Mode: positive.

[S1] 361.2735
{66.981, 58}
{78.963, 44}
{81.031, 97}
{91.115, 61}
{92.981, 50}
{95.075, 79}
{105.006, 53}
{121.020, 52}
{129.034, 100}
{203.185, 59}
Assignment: Tentative composition C23H37O3+. Some main peaks are unassigned, so the spectrum may be mixed. tR 28.1 min.

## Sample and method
Sample origin: Homo sapiens
Acquired on: Orbitrap Eclipse
Run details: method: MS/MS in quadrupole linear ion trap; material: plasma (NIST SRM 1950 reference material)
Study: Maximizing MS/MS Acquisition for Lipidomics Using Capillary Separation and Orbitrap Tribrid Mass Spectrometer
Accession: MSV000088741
